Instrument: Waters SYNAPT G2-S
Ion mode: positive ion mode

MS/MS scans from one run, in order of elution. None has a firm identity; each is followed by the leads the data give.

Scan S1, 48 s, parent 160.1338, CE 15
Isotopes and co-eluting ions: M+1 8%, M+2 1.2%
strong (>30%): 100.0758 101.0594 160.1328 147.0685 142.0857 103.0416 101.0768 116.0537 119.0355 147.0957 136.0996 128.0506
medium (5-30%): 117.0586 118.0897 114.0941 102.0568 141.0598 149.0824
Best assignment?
Best ion formula, uncertain: C8H18NO2+.

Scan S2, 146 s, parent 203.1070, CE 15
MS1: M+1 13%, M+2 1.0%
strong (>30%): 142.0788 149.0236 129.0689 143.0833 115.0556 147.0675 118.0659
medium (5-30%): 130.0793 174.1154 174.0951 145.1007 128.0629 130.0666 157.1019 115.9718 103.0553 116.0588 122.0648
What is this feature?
Best ion formula, uncertain: C13H15O2+. Much of the strong signal is not assigned to this ion.

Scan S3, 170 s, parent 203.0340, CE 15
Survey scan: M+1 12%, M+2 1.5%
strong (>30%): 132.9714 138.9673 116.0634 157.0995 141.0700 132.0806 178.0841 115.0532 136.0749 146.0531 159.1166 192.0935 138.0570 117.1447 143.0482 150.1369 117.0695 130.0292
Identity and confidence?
Best ion formula, uncertain: C11H7O4+. A better scan would help confirm this. Much of the strong signal is not assigned to this ion.

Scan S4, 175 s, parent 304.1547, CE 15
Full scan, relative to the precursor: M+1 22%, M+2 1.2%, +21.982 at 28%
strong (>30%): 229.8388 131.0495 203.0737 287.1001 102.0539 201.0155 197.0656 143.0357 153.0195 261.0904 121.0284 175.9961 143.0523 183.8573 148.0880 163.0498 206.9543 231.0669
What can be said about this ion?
Best ion formula, uncertain: C17H22NO4+. Much of the strong signal is not assigned to this ion.

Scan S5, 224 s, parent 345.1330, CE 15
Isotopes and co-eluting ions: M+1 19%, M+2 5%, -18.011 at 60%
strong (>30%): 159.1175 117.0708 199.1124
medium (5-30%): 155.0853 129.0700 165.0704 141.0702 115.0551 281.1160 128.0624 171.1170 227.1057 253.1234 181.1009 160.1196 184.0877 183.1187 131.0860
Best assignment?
Ion C19H21O6+, likely [M+H]+ of C19H20O6; structure open.
Peaks: 281.1160: C18H17O3+ (CH2O2 + H2O lost); 253.1234: C17H17O2+ (C2H4O4 lost); 227.1057: C15H15O2+; 199.1124: C14H15O+; 181.1009: C14H13+; 171.1170: C13H15+; 165.0704: C13H9+; 159.1175: C12H15+; 155.0853: C12H11+; 141.0702: C11H9+; 131.0860: C10H11+; 129.0700: C10H9+; 117.0708: C9H9+; 115.0551: C9H7+

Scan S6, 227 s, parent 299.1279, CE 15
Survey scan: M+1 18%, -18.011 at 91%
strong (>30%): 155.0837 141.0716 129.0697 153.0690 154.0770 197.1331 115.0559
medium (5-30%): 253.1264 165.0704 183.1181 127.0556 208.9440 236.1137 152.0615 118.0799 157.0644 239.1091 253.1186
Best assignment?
Composition C18H19O4+; not identified further. Much of the strong signal is not assigned to this ion.

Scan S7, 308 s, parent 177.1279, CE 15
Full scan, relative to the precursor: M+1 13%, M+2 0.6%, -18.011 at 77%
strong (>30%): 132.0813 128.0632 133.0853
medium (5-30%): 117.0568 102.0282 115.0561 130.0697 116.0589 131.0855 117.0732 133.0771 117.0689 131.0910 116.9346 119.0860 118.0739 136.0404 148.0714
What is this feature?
Composition C12H17O+; not identified further. A better scan would help confirm this. Much of the strong signal is not assigned to this ion.

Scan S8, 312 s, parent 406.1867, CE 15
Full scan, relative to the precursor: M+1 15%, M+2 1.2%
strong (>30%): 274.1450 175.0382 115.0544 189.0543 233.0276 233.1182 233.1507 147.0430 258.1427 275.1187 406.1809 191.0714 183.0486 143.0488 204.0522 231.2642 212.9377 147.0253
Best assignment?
Neutral losses: C5H8O4 to 274.1450. By mass alone: 115.0544 C9H7+.

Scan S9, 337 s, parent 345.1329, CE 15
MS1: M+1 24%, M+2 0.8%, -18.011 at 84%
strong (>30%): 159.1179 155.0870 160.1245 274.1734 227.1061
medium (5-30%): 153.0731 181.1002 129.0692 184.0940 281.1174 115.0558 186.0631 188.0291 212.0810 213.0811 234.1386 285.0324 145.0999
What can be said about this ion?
Best ion formula, uncertain: C19H21O6+. Much of the strong signal is not assigned to this ion.

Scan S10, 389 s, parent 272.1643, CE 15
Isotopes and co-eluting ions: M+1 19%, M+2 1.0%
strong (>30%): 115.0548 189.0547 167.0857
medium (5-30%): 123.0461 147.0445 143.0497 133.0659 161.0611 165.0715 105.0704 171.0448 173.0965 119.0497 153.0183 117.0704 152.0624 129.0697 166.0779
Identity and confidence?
Best ion formula, uncertain: C17H22NO2+.
Peaks: 173.0965: C12H13O+ (C5H9NO lost); 171.0448: C11H7O2+; 167.0857: C13H11+; 161.0611: C10H9O2+; 147.0445: C9H7O2+; 143.0497: C10H7O+; 133.0659: C9H9O+; 129.0697: C10H9+; 119.0497: C8H7O+; 117.0704: C9H9+; 115.0548: C9H7+; 105.0704: C8H9+

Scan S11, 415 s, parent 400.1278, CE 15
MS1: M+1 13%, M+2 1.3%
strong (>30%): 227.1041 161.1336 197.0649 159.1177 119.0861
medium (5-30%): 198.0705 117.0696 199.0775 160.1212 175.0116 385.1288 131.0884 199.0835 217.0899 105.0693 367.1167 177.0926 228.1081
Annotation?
By mass alone: 161.1336 C12H17+, 159.1177 C12H15+, 119.0861 C9H11+.

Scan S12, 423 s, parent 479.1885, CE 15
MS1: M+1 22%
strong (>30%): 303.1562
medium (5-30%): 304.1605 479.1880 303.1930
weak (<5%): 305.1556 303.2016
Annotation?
Candidate ion formulas, none certain: C23H29F2N4O3S+ (100% of fragment height). Neutral losses: C6H8O6 to 303.1562.
